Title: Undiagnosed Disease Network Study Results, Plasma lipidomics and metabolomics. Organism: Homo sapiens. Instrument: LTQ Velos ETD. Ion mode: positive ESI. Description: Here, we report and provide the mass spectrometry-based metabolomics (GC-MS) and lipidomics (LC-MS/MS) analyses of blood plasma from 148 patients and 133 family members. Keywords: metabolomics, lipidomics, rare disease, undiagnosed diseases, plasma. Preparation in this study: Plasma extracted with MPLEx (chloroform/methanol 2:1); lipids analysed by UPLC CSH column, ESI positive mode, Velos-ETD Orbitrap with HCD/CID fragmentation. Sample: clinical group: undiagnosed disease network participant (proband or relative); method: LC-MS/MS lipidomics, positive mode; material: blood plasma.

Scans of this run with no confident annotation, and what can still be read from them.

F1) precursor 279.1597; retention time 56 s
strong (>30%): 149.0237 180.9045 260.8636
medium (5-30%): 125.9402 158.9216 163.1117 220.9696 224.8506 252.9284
Ion formula C16H23O4+; adduct and structure open. A better scan would help confirm this.

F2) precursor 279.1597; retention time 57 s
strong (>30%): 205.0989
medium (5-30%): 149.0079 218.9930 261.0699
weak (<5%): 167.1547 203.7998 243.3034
Ion formula probably C16H23O4+. A better scan would help confirm this. Some main peaks are unassigned, so the spectrum may be mixed.

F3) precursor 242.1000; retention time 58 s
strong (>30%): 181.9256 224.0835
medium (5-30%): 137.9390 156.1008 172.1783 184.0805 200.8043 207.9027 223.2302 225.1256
Neutral losses: C3H2O3 to 156.1008.

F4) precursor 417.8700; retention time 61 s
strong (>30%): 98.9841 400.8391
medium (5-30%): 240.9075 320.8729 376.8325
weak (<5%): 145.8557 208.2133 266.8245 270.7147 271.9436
Likely inorganic or metal-containing ion. Confidence 0.80.

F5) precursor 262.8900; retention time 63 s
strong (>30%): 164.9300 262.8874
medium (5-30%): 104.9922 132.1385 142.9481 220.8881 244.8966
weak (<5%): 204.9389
Likely inorganic or metal-containing ion. Confidence 0.80.

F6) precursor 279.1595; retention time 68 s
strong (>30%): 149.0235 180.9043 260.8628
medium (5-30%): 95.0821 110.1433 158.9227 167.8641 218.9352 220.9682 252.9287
Ion formula C16H23O4+; adduct and structure open. A better scan would help confirm this.

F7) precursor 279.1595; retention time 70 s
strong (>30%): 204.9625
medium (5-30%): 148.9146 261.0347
Ion formula probably C16H23O4+. A better scan would help confirm this. Some main peaks are unassigned, so the spectrum may be mixed.

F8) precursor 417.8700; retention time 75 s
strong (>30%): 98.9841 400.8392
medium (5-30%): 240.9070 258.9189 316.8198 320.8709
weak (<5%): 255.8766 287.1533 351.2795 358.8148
Likely inorganic or metal-containing ion. Confidence 0.80.
